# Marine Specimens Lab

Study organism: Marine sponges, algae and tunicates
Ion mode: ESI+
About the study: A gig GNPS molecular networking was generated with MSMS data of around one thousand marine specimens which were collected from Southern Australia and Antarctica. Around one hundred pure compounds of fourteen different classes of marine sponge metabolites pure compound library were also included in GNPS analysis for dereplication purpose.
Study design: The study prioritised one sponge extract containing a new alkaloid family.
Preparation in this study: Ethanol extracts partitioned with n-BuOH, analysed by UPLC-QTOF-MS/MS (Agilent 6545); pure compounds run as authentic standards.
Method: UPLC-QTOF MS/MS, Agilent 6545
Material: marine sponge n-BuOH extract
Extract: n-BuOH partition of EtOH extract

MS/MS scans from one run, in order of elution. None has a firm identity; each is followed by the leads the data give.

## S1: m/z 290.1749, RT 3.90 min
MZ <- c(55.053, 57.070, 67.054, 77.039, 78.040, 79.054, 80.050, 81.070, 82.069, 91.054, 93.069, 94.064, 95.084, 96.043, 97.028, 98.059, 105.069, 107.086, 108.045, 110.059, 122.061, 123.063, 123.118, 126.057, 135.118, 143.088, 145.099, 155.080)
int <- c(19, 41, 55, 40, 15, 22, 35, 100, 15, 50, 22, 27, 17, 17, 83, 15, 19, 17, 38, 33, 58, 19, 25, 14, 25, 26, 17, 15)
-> Best ion formula, uncertain: C17H24NO3+. (p = 0.51).
Annotated peaks: 135.118 C10H15+ | 122.061 C7H8NO+ | 110.059 C6H8NO+ | 108.045 C6H6NO+ | 107.086 C8H11+ | 105.069 C8H9+ | 98.059 C5H8NO+ | 97.028 C5H5O2+ | 96.043 C5H6NO+ | 94.064 C6H8N+ | 93.069 C7H9+ | 91.054 C7H7+ | 81.070 C6H9+ | 80.050 C5H6N+ | 79.054 C6H7+ | 77.039 C6H5+ | 67.054 C5H7+ | 57.070 C4H9+ | 55.053 C4H7+

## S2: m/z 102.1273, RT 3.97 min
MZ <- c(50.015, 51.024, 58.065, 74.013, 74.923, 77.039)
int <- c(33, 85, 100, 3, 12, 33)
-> Likely formula C6H15N ([M+H]+, ion C6H16N+).

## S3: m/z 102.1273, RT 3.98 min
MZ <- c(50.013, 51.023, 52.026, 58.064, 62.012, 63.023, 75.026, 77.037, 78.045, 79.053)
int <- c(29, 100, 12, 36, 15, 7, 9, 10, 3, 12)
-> Composition C6H16N+; not identified further. A better scan would help confirm this.

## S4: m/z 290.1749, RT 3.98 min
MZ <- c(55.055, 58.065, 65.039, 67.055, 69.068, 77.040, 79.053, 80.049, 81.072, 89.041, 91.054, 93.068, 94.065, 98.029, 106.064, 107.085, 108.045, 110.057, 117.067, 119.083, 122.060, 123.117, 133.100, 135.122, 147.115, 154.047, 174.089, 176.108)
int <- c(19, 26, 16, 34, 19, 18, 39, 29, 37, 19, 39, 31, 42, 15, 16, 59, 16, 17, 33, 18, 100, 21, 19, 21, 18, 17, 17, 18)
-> Best ion formula, uncertain: C17H24NO3+. A better scan would help confirm this. (p = 0.77).
Annotated peaks: 176.108 C11H14NO+ | 133.100 C10H13+ | 123.117 C9H15+ | 122.060 C7H8NO+ | 108.045 C6H6NO+ | 107.085 C8H11+ | 106.064 C7H8N+ | 94.065 C6H8N+ | 91.054 C7H7+ | 80.049 C5H6N+ | 79.053 C6H7+ | 69.068 C5H9+ | 67.055 C5H7+ | 65.039 C5H5+ | 58.065 C3H8N+ | 55.055 C4H7+

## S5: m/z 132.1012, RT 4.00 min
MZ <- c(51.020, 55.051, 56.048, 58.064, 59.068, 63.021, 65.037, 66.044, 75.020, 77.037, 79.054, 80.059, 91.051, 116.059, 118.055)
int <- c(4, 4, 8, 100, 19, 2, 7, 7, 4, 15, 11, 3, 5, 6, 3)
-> Likely formula C6H13NO2 ([M+H]+, ion C6H14NO2+). A better scan would help confirm this. (p = 0.82).
Annotated peaks: 79.054 C6H7+ (loss of 2 H2O + NH3) | 65.037 C5H5+ (loss of CH9NO2) | 58.064 C3H8N+ (loss of C3H6O2)

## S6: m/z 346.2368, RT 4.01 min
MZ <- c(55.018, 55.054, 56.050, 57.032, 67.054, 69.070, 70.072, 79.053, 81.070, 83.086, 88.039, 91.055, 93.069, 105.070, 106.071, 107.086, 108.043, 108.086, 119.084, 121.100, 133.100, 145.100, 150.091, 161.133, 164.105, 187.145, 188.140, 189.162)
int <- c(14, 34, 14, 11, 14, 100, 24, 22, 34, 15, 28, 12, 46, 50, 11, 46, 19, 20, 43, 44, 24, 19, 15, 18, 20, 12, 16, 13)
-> Best ion formula, uncertain: C21H32NO3+. (p = 0.82).
Annotated peaks: 189.162 C14H21+ | 161.133 C12H17+ | 150.091 C9H12NO+ | 145.100 C11H13+ | 133.100 C10H13+ | 121.100 C9H13+ | 119.084 C9H11+ | 108.043 C6H6NO+ | 107.086 C8H11+ | 105.070 C8H9+ | 93.069 C7H9+ | 91.055 C7H7+ | 88.039 C3H6NO2+ | 83.086 C6H11+ | 81.070 C6H9+ | 79.053 C6H7+ | 69.070 C5H9+ | 67.054 C5H7+ | 57.032 C3H5O+ | 56.050 C3H6N+ | 55.054 C4H7+ | 55.018 C3H3O+

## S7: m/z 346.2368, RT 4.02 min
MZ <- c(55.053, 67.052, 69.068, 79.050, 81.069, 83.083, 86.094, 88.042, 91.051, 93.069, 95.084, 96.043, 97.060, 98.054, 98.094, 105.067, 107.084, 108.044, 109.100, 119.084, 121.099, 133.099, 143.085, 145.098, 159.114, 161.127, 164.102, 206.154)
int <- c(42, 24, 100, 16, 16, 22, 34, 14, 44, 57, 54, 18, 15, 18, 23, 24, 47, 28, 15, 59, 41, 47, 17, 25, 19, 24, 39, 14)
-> Best ion formula, uncertain: C21H32NO3+. A better scan would help confirm this. Much of the strong signal is not assigned to this ion.

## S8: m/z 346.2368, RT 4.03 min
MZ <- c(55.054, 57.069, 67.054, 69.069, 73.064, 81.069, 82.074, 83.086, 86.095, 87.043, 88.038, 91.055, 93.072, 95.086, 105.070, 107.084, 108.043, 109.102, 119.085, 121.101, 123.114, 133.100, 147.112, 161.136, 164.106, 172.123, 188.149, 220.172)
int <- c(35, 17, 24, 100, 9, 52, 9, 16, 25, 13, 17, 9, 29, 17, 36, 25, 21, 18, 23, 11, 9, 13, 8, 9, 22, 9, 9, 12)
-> Best ion formula, uncertain: C21H32NO3+. (p = 0.60).
Annotated peaks: 164.106 C10H14NO+ | 133.100 C10H13+ | 121.101 C9H13+ | 119.085 C9H11+ | 109.102 C8H13+ | 108.043 C6H6NO+ | 107.084 C8H11+ | 105.070 C8H9+ | 95.086 C7H11+ | 91.055 C7H7+ | 87.043 C4H7O2+ | 86.095 C5H12N+ | 83.086 C6H11+ | 81.069 C6H9+ | 73.064 C4H9O+ | 69.069 C5H9+ | 67.054 C5H7+ | 57.069 C4H9+ | 55.054 C4H7+

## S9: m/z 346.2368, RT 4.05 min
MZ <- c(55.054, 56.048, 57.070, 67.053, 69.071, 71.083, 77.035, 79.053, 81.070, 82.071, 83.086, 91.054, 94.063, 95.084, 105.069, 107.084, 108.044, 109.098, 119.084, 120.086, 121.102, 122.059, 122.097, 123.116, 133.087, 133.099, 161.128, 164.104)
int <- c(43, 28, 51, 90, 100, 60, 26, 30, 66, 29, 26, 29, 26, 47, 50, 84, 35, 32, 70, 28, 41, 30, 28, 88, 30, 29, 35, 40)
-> Best ion formula, uncertain: C21H32NO3+. (p = 0.66).
Annotated peaks: 123.116 C9H15+ | 121.102 C9H13+ | 105.069 C8H9+ | 95.084 C7H11+ | 91.054 C7H7+ | 83.086 C6H11+ | 81.070 C6H9+ | 79.053 C6H7+ | 69.071 C5H9+ | 67.053 C5H7+ | 57.070 C4H9+ | 55.054 C4H7+

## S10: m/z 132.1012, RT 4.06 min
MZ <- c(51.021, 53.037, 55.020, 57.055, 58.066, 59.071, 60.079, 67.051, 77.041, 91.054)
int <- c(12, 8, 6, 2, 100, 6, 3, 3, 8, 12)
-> Composition C6H14NO2+; not identified further. A better scan would help confirm this. (p = 0.98).
Possible structures (probability): Alanine betaine, CC(C(=O)[O-])[N+](C)(C)C as [M+H]+ (0.26) | (2-methoxy-2-oxoethyl)-trimethylazanium, COC(=O)C[N+](C)(C)C as [M]+ (0.05) | Beta-alanine betaine, C[N+](C)(C)CCC(=O)[O-] as [M+H]+ (0.04) | (3-hydroxy-2-oxopropyl)-trimethylazanium, C[N+](C)(C)CC(=O)CO as [M]+ (0.03) | none of these (0.62)
Annotated peaks: 58.066 C3H8N+ (loss of C3H6O2) | 53.037 C4H5+ (loss of C2H9NO2)

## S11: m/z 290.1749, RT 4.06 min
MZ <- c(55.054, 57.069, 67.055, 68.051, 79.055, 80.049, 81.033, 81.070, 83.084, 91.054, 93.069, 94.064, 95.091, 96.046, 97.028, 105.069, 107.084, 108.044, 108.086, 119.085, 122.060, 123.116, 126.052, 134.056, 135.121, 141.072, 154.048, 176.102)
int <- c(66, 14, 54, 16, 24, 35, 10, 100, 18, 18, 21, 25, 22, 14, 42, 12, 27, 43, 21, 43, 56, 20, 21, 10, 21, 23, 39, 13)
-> Best ion formula, uncertain: C17H24NO3+. (p = 0.79).
Annotated peaks: 123.116 C9H15+ | 122.060 C7H8NO+ | 119.085 C9H11+ | 108.044 C6H6NO+ | 107.084 C8H11+ | 105.069 C8H9+ | 97.028 C5H5O2+ | 94.064 C6H8N+ | 93.069 C7H9+ | 91.054 C7H7+ | 81.070 C6H9+ | 81.033 C5H5O+ | 80.049 C5H6N+ | 79.055 C6H7+ | 67.055 C5H7+ | 57.069 C4H9+ | 55.054 C4H7+

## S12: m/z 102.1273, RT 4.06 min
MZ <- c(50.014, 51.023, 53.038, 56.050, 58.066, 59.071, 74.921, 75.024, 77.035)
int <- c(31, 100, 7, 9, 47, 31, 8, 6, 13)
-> Likely formula C6H15N ([M+H]+, ion C6H16N+).

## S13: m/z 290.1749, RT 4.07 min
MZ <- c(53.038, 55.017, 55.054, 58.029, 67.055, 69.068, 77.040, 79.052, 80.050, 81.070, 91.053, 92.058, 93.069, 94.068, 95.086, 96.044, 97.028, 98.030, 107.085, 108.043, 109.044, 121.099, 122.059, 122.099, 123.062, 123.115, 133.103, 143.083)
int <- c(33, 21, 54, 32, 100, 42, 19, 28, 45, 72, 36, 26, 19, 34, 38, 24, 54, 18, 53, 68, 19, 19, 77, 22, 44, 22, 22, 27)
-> Best ion formula, uncertain: C17H24NO3+. (p = 0.79).
Annotated peaks: 122.059 C7H8NO+ | 108.043 C6H6NO+ | 107.085 C8H11+ | 97.028 C5H5O2+ | 96.044 C5H6NO+ | 95.086 C7H11+ | 93.069 C7H9+ | 91.053 C7H7+ | 81.070 C6H9+ | 80.050 C5H6N+ | 77.040 C6H5+ | 69.068 C5H9+ | 67.055 C5H7+ | 58.029 C2H4NO+ | 55.054 C4H7+ | 55.017 C3H3O+ | 53.038 C4H5+

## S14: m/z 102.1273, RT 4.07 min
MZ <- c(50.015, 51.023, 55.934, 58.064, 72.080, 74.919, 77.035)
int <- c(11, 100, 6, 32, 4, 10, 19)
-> Likely formula C6H15N ([M+H]+, ion C6H16N+).

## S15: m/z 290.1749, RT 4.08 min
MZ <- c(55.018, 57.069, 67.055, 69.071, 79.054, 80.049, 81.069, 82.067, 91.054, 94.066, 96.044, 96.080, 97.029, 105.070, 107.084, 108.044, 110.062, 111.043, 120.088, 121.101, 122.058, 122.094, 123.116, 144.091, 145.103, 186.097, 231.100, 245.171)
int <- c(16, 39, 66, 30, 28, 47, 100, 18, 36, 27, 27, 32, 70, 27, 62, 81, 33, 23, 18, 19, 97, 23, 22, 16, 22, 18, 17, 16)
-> Best ion formula, uncertain: C17H24NO3+. (p = 0.79).
Annotated peaks: 231.100 C14H15O3+ (loss of C3H9N) | 123.116 C9H15+ | 121.101 C9H13+ | 111.043 C6H7O2+ | 108.044 C6H6NO+ | 107.084 C8H11+ | 105.070 C8H9+ | 97.029 C5H5O2+ | 96.080 C6H10N+ | 96.044 C5H6NO+ | 94.066 C6H8N+ | 91.054 C7H7+ | 81.069 C6H9+ | 80.049 C5H6N+ | 79.054 C6H7+ | 69.071 C5H9+ | 67.055 C5H7+ | 57.069 C4H9+ | 55.018 C3H3O+

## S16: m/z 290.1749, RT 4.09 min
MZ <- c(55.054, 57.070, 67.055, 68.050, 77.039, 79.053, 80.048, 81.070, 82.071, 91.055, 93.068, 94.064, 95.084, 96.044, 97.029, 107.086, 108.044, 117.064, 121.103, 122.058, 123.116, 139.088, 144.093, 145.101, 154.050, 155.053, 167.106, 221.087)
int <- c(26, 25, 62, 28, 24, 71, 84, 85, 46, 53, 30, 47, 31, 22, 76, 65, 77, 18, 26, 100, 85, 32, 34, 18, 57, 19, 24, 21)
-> Best ion formula, uncertain: C17H24NO3+. A better scan would help confirm this. (p = 0.77).
Annotated peaks: 167.106 C10H15O2+ | 154.050 C7H8NO3+ | 145.101 C11H13+ | 123.116 C9H15+ | 122.058 C7H8NO+ | 108.044 C6H6NO+ | 107.086 C8H11+ | 97.029 C5H5O2+ | 96.044 C5H6NO+ | 95.084 C7H11+ | 94.064 C6H8N+ | 91.055 C7H7+ | 81.070 C6H9+ | 80.048 C5H6N+ | 79.053 C6H7+ | 77.039 C6H5+ | 68.050 C4H6N+ | 67.055 C5H7+ | 57.070 C4H9+ | 55.054 C4H7+

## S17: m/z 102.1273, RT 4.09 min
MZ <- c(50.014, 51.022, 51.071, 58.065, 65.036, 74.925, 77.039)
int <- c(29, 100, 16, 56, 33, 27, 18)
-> Likely formula C6H15N ([M+H]+, ion C6H16N+).

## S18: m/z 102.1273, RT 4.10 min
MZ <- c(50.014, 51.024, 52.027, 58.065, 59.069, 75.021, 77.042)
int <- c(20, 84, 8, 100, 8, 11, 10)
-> Likely formula C6H15N ([M+H]+, ion C6H16N+).

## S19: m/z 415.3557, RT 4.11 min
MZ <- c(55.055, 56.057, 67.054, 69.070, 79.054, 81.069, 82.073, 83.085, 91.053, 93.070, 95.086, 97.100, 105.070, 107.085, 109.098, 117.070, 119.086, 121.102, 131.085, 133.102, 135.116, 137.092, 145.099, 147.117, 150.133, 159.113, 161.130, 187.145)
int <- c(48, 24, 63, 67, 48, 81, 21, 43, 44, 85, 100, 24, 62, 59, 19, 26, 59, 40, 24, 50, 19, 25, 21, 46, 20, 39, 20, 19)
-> Likely formula C28H46O2 ([M+H]+, ion C28H47O2+). Likely class: Steroids and steroid derivatives. (p = 0.77).
Possible structures for C28H46O2 [M+H]+ (probability): 7-Ketocampesterol, CC(C)C(C)CCC(C)C1CCC2C3C(=O)C=C4CC(O)CCC4(C)C3CCC12C (0.12) | CC(C)C(C)CCC(C)C1CCC2C3C(C=O)=C4CC(O)CCC4(C)C3CCC12C (0.10) | 5a-Campestan-3,6-dion, CC(C)C(C)CCC(C)C1CCC2C3CC(=O)C4CC(=O)CCC4(C)C3CCC12C (0.04) | CCC(CCCC1CCC2C3C(=O)C=C4CC(O)CCC4(C)C3CCC12C)C(C)C (0.04) | CC(CCCC(C)(C)C)C1CCC2C3C(=O)C=C4CC(O)CCC4(C)C3CCC12C (0.03) | none of these (0.67)
Annotated peaks: 147.117 C11H15+ | 135.116 C10H15+ | 133.102 C10H13+ | 131.085 C10H11+ | 121.102 C9H13+ | 119.086 C9H11+ | 117.070 C9H9+ | 107.085 C8H11+ | 105.070 C8H9+ | 97.100 C7H13+ | 95.086 C7H11+ | 93.070 C7H9+ | 91.053 C7H7+ | 83.085 C6H11+ | 81.069 C6H9+ | 79.054 C6H7+ | 69.070 C5H9+ | 67.054 C5H7+ | 55.055 C4H7+
